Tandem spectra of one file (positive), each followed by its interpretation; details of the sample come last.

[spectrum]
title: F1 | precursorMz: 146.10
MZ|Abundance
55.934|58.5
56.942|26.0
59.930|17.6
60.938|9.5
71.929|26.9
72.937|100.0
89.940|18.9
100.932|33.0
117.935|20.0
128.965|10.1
Likely inorganic or metal-containing ion. tR 19.6 min.

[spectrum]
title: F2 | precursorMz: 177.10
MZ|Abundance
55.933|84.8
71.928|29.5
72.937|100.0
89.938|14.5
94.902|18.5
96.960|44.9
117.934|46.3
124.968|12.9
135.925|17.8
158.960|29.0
Likely inorganic or metal-containing ion. tR 19.6 min.

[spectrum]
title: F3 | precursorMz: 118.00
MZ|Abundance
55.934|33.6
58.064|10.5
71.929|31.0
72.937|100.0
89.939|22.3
Likely inorganic or metal-containing ion. tR 19.6 min.

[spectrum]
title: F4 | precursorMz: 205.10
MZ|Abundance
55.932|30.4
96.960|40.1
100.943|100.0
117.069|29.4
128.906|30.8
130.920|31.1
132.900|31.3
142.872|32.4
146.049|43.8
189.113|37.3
Likely inorganic or metal-containing ion. A better scan would help confirm this. tR 19.6 min.

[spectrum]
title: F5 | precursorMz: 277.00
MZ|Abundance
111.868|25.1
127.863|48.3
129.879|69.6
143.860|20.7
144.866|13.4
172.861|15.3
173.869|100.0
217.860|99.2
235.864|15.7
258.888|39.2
Likely inorganic or metal-containing ion. tR 19.6 min.

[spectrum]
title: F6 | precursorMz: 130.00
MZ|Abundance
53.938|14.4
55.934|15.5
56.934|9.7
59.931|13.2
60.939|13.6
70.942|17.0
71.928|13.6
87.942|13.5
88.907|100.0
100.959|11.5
Likely inorganic or metal-containing ion. tR 19.6 min.

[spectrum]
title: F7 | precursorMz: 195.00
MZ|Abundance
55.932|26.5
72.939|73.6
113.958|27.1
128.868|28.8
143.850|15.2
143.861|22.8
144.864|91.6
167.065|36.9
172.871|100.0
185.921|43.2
Likely inorganic or metal-containing ion. A better scan would help confirm this. The spectrum may be mixed. tR 19.6 min.

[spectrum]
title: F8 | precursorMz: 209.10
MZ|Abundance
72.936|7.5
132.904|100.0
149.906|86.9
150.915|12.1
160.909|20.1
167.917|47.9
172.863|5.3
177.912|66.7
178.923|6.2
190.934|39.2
Likely inorganic or metal-containing ion. tR 19.6 min.

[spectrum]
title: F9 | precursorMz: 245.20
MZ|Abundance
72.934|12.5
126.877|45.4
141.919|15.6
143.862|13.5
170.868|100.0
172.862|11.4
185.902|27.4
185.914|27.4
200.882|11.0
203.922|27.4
Likely inorganic or metal-containing ion. tR 19.6 min.

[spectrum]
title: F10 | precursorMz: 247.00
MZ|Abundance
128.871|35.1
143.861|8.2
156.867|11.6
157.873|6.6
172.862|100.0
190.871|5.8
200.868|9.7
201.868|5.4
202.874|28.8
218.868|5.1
Likely inorganic or metal-containing ion. tR 19.6 min.

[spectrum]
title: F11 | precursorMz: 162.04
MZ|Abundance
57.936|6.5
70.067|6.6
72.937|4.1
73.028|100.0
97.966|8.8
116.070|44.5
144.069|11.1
No annotation. tR 19.6 min.

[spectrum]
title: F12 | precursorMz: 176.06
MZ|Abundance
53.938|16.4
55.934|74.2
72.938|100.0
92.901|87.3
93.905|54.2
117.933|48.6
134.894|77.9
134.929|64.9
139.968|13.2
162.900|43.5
Likely inorganic or metal-containing ion. tR 19.6 min.

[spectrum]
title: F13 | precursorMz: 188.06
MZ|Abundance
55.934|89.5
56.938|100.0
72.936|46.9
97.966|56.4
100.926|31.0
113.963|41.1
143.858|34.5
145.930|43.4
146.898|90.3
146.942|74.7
Likely inorganic or metal-containing ion. A better scan would help confirm this. tR 19.6 min.

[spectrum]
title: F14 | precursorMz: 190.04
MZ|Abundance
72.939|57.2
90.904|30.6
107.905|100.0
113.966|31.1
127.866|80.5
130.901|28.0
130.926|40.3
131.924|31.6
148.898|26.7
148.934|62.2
Likely inorganic or metal-containing ion. tR 19.6 min.

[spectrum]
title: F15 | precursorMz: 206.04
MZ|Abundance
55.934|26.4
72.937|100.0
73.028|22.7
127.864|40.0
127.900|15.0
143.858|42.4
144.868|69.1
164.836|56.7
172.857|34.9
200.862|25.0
Likely inorganic or metal-containing ion. A better scan would help confirm this. tR 19.7 min.

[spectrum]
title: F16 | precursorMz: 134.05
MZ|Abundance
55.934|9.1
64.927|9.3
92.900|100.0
Likely inorganic or metal-containing ion. tR 19.7 min.

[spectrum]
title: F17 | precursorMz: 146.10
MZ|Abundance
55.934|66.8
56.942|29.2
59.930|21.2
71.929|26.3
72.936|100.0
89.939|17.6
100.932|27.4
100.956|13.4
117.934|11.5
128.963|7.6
Likely inorganic or metal-containing ion. tR 19.7 min.

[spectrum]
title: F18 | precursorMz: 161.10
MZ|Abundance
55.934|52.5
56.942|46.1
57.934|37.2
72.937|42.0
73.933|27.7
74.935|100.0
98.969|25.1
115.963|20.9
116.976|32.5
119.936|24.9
Likely inorganic or metal-containing ion. tR 19.7 min.

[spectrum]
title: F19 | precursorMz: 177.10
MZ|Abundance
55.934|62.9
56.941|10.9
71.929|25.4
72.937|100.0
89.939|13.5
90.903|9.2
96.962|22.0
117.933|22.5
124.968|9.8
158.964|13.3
Likely inorganic or metal-containing ion. tR 19.7 min.

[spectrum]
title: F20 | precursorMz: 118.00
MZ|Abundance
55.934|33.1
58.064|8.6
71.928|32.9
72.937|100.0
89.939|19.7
Likely inorganic or metal-containing ion. tR 19.7 min.

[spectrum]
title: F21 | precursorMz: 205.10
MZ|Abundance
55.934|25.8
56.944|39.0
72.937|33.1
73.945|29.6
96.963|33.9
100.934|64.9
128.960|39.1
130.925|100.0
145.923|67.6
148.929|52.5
Likely inorganic or metal-containing ion. A better scan would help confirm this. tR 19.7 min.

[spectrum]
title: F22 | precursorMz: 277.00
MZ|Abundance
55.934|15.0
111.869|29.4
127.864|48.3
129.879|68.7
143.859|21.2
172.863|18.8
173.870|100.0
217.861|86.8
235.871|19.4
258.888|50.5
Likely inorganic or metal-containing ion. tR 19.7 min.

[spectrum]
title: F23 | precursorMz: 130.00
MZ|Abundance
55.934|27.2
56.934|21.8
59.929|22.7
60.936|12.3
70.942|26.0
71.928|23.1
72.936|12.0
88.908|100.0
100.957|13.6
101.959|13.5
Likely inorganic or metal-containing ion. tR 19.7 min.

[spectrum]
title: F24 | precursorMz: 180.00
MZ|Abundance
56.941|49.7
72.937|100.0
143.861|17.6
Likely inorganic or metal-containing ion. A better scan would help confirm this. tR 19.7 min.

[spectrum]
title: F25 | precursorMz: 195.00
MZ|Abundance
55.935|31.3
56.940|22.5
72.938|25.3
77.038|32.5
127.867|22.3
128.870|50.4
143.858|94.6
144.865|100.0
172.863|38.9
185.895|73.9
Likely inorganic or metal-containing ion. tR 19.7 min.

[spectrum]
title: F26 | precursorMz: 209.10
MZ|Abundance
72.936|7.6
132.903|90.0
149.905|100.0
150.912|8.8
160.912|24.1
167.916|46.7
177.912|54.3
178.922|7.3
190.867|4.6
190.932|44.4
Likely inorganic or metal-containing ion. tR 19.7 min.

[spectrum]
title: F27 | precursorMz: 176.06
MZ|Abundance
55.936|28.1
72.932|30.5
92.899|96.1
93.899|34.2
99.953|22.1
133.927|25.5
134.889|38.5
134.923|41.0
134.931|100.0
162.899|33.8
Likely inorganic or metal-containing ion. A better scan would help confirm this. tR 19.7 min.

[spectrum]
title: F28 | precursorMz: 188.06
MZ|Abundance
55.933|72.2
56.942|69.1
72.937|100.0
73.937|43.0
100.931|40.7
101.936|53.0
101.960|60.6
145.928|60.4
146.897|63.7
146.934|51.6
Likely inorganic or metal-containing ion. tR 19.7 min.

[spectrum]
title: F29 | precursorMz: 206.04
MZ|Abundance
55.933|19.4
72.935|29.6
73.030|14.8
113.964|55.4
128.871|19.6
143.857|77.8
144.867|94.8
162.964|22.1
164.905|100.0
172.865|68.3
Likely inorganic or metal-containing ion. tR 19.7 min.

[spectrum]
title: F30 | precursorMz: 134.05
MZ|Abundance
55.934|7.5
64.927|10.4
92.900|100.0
Likely inorganic or metal-containing ion. tR 19.7 min.

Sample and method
Organism: Mus musculus
Instrument: ABI Sciex 5600 TripleTOF
Study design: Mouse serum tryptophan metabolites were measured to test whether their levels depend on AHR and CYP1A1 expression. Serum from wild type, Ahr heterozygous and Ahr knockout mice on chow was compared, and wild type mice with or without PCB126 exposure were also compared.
Sample metadata: genotype: wild type; material: serum; treatment: PCB126; chromatography: Reversed phase; ACQUITY UPLC BEH C18 (100 x 2.1mm,1.7um)
Dataset: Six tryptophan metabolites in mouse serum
